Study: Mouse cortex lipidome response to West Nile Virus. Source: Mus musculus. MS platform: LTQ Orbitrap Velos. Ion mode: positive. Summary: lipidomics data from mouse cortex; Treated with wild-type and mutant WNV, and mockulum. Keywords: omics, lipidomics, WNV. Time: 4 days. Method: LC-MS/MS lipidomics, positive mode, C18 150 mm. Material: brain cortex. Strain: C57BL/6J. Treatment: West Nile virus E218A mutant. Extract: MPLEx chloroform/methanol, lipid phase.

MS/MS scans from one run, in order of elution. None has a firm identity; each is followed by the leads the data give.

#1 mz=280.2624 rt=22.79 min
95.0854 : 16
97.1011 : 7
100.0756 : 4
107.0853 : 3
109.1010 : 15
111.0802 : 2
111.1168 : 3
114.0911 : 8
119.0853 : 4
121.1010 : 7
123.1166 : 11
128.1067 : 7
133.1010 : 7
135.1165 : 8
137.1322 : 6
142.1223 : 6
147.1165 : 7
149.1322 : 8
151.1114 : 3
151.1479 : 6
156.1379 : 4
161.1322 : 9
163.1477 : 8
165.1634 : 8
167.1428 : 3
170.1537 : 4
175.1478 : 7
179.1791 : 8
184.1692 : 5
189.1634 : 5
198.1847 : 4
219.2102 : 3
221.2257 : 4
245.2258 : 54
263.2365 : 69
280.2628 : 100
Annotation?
A weak lead: FA 18:2 amide, C18H33NO, [M+H]+. Estimated probability 0.64.

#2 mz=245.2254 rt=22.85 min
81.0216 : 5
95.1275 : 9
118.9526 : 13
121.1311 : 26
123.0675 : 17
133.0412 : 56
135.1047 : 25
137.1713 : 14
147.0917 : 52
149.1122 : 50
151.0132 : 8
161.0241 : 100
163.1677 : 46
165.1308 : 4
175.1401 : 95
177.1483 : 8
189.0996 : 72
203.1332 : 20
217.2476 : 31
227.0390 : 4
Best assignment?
Ion formula C18H29+; adduct and structure open. This scan alone may not settle the call. Much of the strong signal is not assigned to this ion.

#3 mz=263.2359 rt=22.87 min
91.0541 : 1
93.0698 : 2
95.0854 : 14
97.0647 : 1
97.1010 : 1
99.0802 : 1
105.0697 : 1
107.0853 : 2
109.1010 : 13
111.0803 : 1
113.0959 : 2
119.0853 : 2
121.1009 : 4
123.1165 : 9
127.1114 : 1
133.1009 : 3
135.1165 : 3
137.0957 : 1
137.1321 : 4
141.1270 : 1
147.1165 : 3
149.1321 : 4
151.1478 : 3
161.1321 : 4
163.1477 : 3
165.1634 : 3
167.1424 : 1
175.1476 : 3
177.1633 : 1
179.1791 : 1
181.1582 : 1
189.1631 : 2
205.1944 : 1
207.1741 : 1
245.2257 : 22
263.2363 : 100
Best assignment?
Ion formula C18H31O+; adduct and structure open. Estimated probability 1.00.

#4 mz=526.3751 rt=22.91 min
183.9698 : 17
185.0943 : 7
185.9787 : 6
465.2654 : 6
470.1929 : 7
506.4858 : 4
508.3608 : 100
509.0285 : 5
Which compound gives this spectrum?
Best ion formula, uncertain: C26H55NO7P+. What was isolated is the M+2 isotope of that ion.

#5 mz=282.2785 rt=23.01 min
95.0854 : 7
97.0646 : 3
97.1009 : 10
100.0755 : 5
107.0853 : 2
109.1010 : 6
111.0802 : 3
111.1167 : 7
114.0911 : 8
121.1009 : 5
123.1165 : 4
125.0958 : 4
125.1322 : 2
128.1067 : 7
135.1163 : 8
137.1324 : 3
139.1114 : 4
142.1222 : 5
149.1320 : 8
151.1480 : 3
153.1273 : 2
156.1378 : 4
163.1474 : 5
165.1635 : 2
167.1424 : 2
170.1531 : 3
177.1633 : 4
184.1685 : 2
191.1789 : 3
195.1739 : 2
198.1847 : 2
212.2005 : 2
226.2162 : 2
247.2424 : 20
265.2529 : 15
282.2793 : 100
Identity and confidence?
A weak lead: FA 18:1 amide, C18H35NO, [M+H]+. Estimated probability 0.53.

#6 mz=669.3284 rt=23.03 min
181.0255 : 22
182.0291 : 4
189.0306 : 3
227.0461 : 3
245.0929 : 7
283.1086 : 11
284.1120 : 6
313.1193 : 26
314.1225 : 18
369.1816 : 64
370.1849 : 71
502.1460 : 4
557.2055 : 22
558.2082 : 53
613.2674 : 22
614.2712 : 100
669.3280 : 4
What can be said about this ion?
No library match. Formula candidates: C41H46N2NaO5+, score 0.21. Neutral losses: C4H8 to 613.2674.

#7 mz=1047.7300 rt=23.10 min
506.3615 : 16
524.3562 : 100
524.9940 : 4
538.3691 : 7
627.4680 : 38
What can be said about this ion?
Ion formula C52H109N2O14P2+; adduct and structure open. This scan alone may not settle the call. Much of the strong signal is not assigned to this ion.

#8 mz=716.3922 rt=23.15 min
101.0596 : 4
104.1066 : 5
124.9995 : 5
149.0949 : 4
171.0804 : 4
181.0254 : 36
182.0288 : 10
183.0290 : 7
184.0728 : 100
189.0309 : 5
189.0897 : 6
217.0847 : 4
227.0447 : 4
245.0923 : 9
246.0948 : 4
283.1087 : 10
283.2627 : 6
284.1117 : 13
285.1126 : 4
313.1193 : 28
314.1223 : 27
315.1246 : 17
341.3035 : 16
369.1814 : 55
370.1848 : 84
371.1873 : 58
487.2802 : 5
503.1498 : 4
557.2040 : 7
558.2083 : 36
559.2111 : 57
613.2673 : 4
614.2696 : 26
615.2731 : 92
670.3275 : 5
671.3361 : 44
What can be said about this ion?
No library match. Formula: undetermined. Neutral losses: C2H7N to 671.3361. Small ions: 104.1066 C5H14NO+.

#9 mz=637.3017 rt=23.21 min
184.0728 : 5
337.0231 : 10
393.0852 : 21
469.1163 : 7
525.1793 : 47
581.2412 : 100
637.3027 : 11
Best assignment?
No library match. Formula candidates: C27H50NaO15+, score 0.72. The first would be C27H50O15 as [M+Na]+. Neutral losses: C4H8 to 581.2412.

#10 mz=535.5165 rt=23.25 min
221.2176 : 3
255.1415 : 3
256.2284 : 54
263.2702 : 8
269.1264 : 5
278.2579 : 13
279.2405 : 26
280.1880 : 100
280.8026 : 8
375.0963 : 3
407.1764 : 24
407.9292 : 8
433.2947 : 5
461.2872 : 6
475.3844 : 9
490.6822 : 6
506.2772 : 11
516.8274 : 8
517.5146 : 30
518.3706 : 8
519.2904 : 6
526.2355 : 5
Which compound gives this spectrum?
Ion formula C34H67N2O2+; adduct and structure open. This scan alone may not settle the call.

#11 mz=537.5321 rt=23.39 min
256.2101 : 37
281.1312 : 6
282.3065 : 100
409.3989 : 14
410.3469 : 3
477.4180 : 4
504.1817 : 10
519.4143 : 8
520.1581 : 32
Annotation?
Best ion formula, uncertain: C34H69N2O2+. This scan alone may not settle the call. Much of the strong signal is not assigned to this ion.

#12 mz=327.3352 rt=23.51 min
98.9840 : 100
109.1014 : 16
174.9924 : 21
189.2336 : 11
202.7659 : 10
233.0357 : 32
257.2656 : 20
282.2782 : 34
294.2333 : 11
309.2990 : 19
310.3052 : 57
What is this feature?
Ion formula C20H43N2O+; adduct and structure open. This scan alone may not settle the call.

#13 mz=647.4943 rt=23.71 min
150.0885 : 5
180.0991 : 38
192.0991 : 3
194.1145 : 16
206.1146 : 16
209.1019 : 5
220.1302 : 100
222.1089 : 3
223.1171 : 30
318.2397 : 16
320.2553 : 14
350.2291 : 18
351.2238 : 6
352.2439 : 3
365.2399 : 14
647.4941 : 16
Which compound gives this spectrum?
Best ion formula, uncertain: C36H68N2NaO6+. Estimated probability 0.50.

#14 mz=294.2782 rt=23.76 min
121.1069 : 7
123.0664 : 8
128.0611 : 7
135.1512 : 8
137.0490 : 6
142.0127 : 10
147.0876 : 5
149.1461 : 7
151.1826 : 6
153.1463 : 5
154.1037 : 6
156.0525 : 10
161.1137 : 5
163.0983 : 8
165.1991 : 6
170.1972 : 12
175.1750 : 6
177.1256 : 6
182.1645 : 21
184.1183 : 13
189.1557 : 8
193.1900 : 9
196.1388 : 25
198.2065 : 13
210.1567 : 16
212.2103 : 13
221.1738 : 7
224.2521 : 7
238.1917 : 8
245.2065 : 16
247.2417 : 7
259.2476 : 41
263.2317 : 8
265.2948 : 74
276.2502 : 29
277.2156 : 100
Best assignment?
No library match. Formula: undetermined.

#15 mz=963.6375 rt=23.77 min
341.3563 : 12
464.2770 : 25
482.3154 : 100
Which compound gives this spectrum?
Best ion formula, uncertain: C46H97N2O14P2+. This scan alone may not settle the call. Estimated probability 0.88.

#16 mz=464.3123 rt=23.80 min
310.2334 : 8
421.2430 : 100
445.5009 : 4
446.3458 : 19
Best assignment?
Ion formula C23H47NO6P+; adduct and structure open. This scan alone may not settle the call. Much of the strong signal is not assigned to this ion.
